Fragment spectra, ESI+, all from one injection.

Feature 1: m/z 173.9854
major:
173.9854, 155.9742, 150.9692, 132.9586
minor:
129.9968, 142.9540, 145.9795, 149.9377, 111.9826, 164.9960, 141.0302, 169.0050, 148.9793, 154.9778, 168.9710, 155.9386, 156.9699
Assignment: Likely inorganic or metal-containing ion. RT = 62 s

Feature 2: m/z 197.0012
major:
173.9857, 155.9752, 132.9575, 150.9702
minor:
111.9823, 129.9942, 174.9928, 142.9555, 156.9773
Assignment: Likely inorganic or metal-containing ion. RT = 62 s

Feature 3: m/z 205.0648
major:
205.0648 [precursor], 102.0373 [C4H8NS+]
minor:
188.0389, 102.0554 [C4H8NO2+], 116.0165 [C4H6NOS+ loss of C3H7NO2], 85.0126, 176.9833, 158.9738, 195.0172, 98.9753, 118.9466, 132.9600, 181.0038, 101.9942, 146.0261 [C5H8NO2S+ loss of C2H5NO], 87.0102, 144.9786, 181.0268, 181.9953, 76.0238, 144.0132, 163.9691
Assignment: C7H13N2O3S+; most likely C7H12N2O3S as [M+H]+. No structure assigned. A better scan would help confirm this. RT = 38 s.
Structure candidates for C7H12N2O3S [M+H]+, most likely first: 2-[(2-methyl-1,3-thiazolidine-4-carbonyl)amino]acetic acid, CC1NC(C(=O)NCC(=O)O)CS1 29%; other 71%

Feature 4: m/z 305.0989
major:
130.0504 [C5H8NO3+], 84.0454 [C4H6NO+], 231.0452, 177.0333, 148.0612 [C5H10NO4+], 179.0483
minor:
76.0403 [C2H6NO2+], 235.0210 [C6H7N2O8+ loss of C5H10], 131.0476 [C9H7O+], 162.0217, 185.0409 [C3H9N2O7+], 243.0446, 257.0793, 102.0559 [C4H8NO2+], 158.0457 [C6H8NO4+], 88.0398 [C3H6NO2+], 276.0720 [C10H14NO8+ loss of CH3N], 76.0210, 291.0642, 131.9946, 142.0502, 236.0262
Assignment: C11H17N2O8+; most likely C11H16N2O8 as [M+H]+. No structure assigned. RT = 39 s.
Structure candidates for C11H16N2O8 [M+H]+, most likely first: spaglumic acid, CC(=O)NC(CC(=O)O)C(=O)NC(CCC(=O)O)C(=O)O 13%; CC(=O)NC(CC(=O)NC(CCC(=O)O)C(=O)O)C(=O)O 8%; other 79%

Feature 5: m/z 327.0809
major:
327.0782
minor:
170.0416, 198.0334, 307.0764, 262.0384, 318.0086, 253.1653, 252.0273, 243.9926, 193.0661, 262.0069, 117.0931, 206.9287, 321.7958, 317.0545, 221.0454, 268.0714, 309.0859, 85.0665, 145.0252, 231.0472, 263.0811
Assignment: Tentative composition C11H16N2NaO8+. A better scan would help confirm this. RT = 38 s

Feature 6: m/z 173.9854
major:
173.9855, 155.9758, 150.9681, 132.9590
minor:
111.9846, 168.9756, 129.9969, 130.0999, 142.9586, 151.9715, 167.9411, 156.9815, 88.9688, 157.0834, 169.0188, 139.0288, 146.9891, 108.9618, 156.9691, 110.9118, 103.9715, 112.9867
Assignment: Likely inorganic or metal-containing ion. RT = 61 s

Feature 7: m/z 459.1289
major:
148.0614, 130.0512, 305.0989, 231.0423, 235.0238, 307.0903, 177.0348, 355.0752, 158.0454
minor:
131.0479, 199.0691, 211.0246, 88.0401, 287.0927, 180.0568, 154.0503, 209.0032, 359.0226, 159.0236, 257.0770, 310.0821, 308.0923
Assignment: Likely metal adduct ion. RT = 39 s

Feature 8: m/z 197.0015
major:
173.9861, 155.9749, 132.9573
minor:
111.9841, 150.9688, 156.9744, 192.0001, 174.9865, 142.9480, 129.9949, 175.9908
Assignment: Likely inorganic or metal-containing ion. RT = 63 s

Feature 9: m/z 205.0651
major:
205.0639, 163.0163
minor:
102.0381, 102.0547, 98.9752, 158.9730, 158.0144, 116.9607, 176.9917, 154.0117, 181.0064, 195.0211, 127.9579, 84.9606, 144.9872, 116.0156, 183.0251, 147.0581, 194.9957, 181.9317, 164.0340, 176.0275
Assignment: Ion formula C7H13N2O3S+; adduct and structure open. A better scan would help confirm this. RT = 41 s

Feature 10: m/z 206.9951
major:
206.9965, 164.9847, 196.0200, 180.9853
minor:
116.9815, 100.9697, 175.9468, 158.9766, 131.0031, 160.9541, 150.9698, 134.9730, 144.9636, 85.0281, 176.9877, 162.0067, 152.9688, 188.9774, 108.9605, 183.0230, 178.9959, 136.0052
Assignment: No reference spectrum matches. No confident formula. Precursor loses C2H2O to 164.9847, C2H6O to 160.9541. RT = 44 s

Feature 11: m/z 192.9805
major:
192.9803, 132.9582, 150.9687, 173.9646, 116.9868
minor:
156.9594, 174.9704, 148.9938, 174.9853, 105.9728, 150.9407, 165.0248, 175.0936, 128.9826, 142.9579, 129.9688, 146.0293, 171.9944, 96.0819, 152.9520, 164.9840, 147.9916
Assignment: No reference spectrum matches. No confident formula. Precursor loses H2O to 174.9704, 2 H2O to 156.9594, C2H2O to 150.9687, C2H4O2 to 132.9582. RT = 59 s

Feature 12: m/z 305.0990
major:
130.0506 [C5H8NO3+], 84.0450 [C4H6NO+], 231.0433, 177.0332, 76.0396 [C2H6NO2+], 235.0210 [C6H7N2O8+ loss of C5H10], 179.0509
minor:
131.0464, 257.0780 [C10H13N2O6+ loss of CH4O2], 148.0609 [C5H10NO4+], 233.0592, 243.0411, 211.0206 [C4H7N2O8+ loss of C7H10], 245.0587, 76.0210, 276.0691 [C10H14NO8+ loss of CH3N], 142.0515, 162.0252, 140.0151, 267.0586, 236.0244, 243.0647
Assignment: C11H17N2O8+; most likely C11H16N2O8 as [M+H]+. No structure assigned. RT = 41 s.
Structure candidates for C11H16N2O8 [M+H]+, most likely first: spaglumic acid, CC(=O)NC(CC(=O)O)C(=O)NC(CCC(=O)O)C(=O)O 13%; CC(=O)NC(CC(=O)NC(CCC(=O)O)C(=O)O)C(=O)O 8%; other 79%

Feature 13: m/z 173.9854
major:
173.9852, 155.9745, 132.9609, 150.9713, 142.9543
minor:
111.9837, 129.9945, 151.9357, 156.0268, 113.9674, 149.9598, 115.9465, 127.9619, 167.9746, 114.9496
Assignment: Likely inorganic or metal-containing ion. RT = 62 s

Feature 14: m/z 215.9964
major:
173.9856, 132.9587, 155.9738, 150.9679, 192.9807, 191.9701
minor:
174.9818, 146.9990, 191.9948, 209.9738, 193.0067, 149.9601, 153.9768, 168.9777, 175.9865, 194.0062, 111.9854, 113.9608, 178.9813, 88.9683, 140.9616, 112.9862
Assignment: Likely inorganic or metal-containing ion. RT = 62 s

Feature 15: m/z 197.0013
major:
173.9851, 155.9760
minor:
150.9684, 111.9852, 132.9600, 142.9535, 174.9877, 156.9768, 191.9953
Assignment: Likely inorganic or metal-containing ion. RT = 61 s

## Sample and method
Organism: Mus musculus
Mass spectrometer: maXis
Title: CalTech murine model autism study
Tags: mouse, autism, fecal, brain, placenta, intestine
